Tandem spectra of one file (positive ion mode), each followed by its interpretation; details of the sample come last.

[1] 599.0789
over 60%	463.063 [C22H16NaO10+ loss of C7H4O3], 599.079 [C29H20NaO13+ precursor]
25 to 60%	159.005 [C7H4NaO3+], 327.047 [C15H12NaO7+], 449.047 [C21H14NaO10+ loss of C8H6O3]
5 to 25%	132.172, 173.021 [C8H6NaO3+], 177.016 [C7H6NaO4+], 241.121, 295.020 [C14H8NaO6+], 313.031 [C14H10NaO7+], 481.463, 531.455, 566.064
up to 5%	110.998, 117.877, 122.849, 139.984, 149.817, 159.893, 176.974, 198.808, 198.824, 224.000, 238.147, 245.977, 403.749, 555.496
Call: Ion formula probably C29H20NaO13+.

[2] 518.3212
over 60%	104.108 [C5H14NO+], 459.247 [C21H41NaO7P+ loss of C3H9N]
25 to 60%	518.321 [C24H50NNaO7P+ precursor]
5 to 25%	146.982 [C2H5NaO4P+], 184.074, 313.273 [C19H37O3+], 458.235, 460.251
up to 5%	102.137, 105.111, 132.821, 135.072, 140.874, 144.845, 145.928, 162.945, 176.984, 179.131, 194.241, 208.189, 209.785, 241.170, 242.020, 272.784, 353.788, 385.086, 391.769, 497.721
Call: Likely the lipid LPC 16:0 (C24H50NO7P, [M+Na]+).

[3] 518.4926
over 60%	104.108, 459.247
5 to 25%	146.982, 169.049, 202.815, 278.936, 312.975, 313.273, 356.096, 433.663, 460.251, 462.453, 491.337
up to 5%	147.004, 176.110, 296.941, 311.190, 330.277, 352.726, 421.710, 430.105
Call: Ion formula probably C34H64NO2+. This spectrum alone may not be enough to confirm it.

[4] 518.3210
over 60%	518.321 [C24H50NNaO7P+ precursor]
25 to 60%	104.108 [C5H14NO+], 459.247 [C21H41NaO7P+ loss of C3H9N]
5 to 25%	184.073
up to 5%	101.067, 122.905, 134.926, 135.967, 146.982 [C2H5NaO4P+], 184.203, 262.253 [C18H32N+], 280.204, 283.709, 309.942, 339.050, 341.714, 344.403, 383.935, 387.102, 447.376, 458.235, 459.936, 460.250, 472.109, 476.326, 477.889, 484.296, 516.608
Call: A weak lead: LPC 16:0, C24H50NO7P, [M+Na]+.

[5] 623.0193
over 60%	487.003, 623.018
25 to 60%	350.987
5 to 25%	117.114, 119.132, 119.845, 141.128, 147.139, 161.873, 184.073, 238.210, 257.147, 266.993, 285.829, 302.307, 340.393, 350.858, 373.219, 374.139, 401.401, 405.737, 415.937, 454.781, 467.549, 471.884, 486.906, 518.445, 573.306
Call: By mass alone: 141.128 C9H17O+, 117.114 C4H13N4+. No confident formula. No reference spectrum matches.

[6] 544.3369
over 60%	485.263 [C23H43NaO7P+ loss of C3H9N], 544.336 [C26H52NNaO7P+ precursor]
25 to 60%	104.108 [C5H14NO+]
5 to 25%	143.929, 146.982 [C2H5NaO4P+], 153.812, 156.117, 165.191, 215.228, 341.389, 341.754, 351.348, 353.149, 357.058, 358.343, 440.198, 456.109, 458.087, 463.806, 469.664, 471.380, 482.173, 504.432, 518.628, 524.277, 534.521, 536.450
Call: Likely the lipid LPC 18:1 (C26H52NO7P, [M+Na]+).

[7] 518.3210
over 60%	459.247 [C21H41NaO7P+ loss of C3H9N], 518.320 [C24H50NNaO7P+ precursor]
25 to 60%	104.108 [C5H14NO+]
5 to 25%	146.982 [C2H5NaO4P+], 184.073, 458.235
up to 5%	105.111, 109.962, 112.023, 114.873, 156.856, 160.827, 162.162, 203.215, 207.799, 228.010, 242.114, 254.028, 313.273, 317.873, 331.661, 341.979, 353.236, 374.375, 381.720, 385.904, 446.028, 454.915
Call: A weak lead: LPC 16:0, C24H50NO7P, [M+Na]+.

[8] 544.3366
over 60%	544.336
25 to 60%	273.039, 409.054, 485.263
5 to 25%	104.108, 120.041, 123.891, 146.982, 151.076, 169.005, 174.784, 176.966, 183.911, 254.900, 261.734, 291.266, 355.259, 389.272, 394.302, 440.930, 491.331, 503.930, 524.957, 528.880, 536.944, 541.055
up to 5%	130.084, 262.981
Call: Ion formula probably C26H52NNaO7P+.

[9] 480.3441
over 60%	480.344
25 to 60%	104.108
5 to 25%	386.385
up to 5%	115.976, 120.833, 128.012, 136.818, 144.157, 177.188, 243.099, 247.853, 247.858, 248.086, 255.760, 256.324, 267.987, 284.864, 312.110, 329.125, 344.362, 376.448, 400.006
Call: Likely formula C24H50NO6P ([M+H]+, ion C24H51NO6P+).

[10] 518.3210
over 60%	104.108 [C5H14NO+], 459.247 [C21H41NaO7P+ loss of C3H9N], 518.320 [C24H50NNaO7P+ precursor]
5 to 25%	146.982 [C2H5NaO4P+], 313.273 [C19H37O3+], 458.235, 460.250
up to 5%	103.140, 115.090, 120.006, 121.841, 131.068, 140.002, 173.900, 177.902, 184.073, 198.995, 305.942, 307.060, 349.168, 355.043, 394.947, 404.685, 431.882, 491.286, 499.095
Call: Likely the lipid LPC 16:0 (C24H50NO7P, [M+Na]+).

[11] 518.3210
over 60%	459.247 [C21H41NaO7P+ loss of C3H9N], 518.320 [C24H50NNaO7P+ precursor]
25 to 60%	104.108 [C5H14NO+]
5 to 25%	146.982 [C2H5NaO4P+], 313.273 [C19H37O3+], 460.250
up to 5%	165.879, 175.955, 176.833, 190.022, 244.812, 249.907, 257.048, 312.896, 332.022, 349.263, 350.097, 373.131, 406.762, 408.752, 436.845, 438.485, 458.234, 472.464, 480.889, 491.254, 492.101, 513.061
Call: A weak lead: LPC 16:0, C24H50NO7P, [M+Na]+. This spectrum alone may not be enough to confirm it.

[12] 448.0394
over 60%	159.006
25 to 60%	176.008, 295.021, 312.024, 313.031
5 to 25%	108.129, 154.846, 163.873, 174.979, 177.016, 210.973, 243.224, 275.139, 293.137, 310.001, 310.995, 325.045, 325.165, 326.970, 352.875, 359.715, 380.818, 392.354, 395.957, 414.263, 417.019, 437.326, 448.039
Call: No confident formula. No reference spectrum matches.

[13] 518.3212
over 60%	518.320 [C24H50NNaO7P+ precursor]
25 to 60%	104.108 [C5H14NO+], 459.247 [C21H41NaO7P+ loss of C3H9N]
up to 5%	105.111, 107.123, 113.055, 113.866, 146.982 [C2H5NaO4P+], 165.057, 166.815, 184.073, 218.026, 262.253, 300.834, 304.749, 311.997, 313.273, 324.220, 340.250, 425.944, 458.235, 460.251, 475.110, 484.765, 485.434, 491.300, 499.709, 500.481
Call: Likely the lipid LPC 16:0 (C24H50NO7P, [M+Na]+).

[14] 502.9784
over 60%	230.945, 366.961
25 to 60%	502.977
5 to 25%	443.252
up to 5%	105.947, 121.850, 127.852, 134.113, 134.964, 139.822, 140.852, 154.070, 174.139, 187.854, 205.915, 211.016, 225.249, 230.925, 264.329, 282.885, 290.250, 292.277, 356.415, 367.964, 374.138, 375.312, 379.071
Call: Reads as inorganic or metal-containing ion.

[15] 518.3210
over 60%	104.108 [C5H14NO+], 459.247 [C21H41NaO7P+ loss of C3H9N], 518.321 [C24H50NNaO7P+ precursor]
5 to 25%	146.982 [C2H5NaO4P+], 313.273 [C19H37O3+], 458.235, 460.251
up to 5%	105.111, 107.145, 111.119, 114.852, 134.926, 138.118, 160.999, 179.900, 184.201, 203.114, 244.277, 282.047, 378.755, 411.132, 429.461, 500.554
Call: Likely the lipid LPC 16:0 (C24H50NO7P, [M+Na]+).

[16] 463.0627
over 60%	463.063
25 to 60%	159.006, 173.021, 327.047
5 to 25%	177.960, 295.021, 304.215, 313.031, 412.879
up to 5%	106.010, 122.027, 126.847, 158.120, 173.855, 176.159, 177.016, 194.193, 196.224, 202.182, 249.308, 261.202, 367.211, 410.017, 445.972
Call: Tentative formulas, best first: C22H16NaO10+ 0.09. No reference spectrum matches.

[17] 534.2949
over 60%	104.108 [C5H14NO+], 534.294 [C24H50KNO7P+ precursor]
25 to 60%	475.221 [C21H41KO7P+ loss of C3H9N]
5 to 25%	360.235, 485.137, 491.233, 526.682
up to 5%	112.149, 114.898, 167.209, 191.072, 200.246, 206.185, 248.132, 256.155 [C13H22NO4+], 256.879, 269.268, 293.756, 317.237, 340.155, 408.877, 470.147, 470.872, 488.771, 491.673, 500.813, 514.384, 527.359
Call: A weak lead: LPC 16:0, C24H50NO7P, [M+K]+.

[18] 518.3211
over 60%	104.108 [C5H14NO+], 459.247 [C21H41NaO7P+ loss of C3H9N]
25 to 60%	518.321 [C24H50NNaO7P+ precursor]
5 to 25%	146.982 [C2H5NaO4P+], 313.273 [C19H37O3+]
up to 5%	113.847, 134.965, 202.135, 203.094, 273.719, 284.101, 322.288, 323.940, 324.115, 344.019, 355.763, 364.707, 386.895, 407.993, 433.521, 454.285, 458.235, 460.250, 463.669, 465.887, 466.947, 480.696, 516.773
Call: Likely the lipid LPC 16:0 (C24H50NO7P, [M+Na]+).

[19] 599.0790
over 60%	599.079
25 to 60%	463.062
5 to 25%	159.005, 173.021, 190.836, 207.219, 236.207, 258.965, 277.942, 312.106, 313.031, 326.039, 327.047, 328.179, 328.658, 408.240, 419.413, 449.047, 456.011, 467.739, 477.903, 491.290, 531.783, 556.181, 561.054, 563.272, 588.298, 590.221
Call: Tentative formulas, best first: C25H24ClO15+ 0.11. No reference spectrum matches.

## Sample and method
Organism or sample type: Bathymodiolus puteoserpentis
Run details: method: AP-MALDI imaging, DHB matrix, positive mode
Data set: MetaboLights MTBLS805 - GNPS Spatial metabolomics of in situ, host-microbe interactions (On-tissue MALDI imaging MS/MS assay)
Accession: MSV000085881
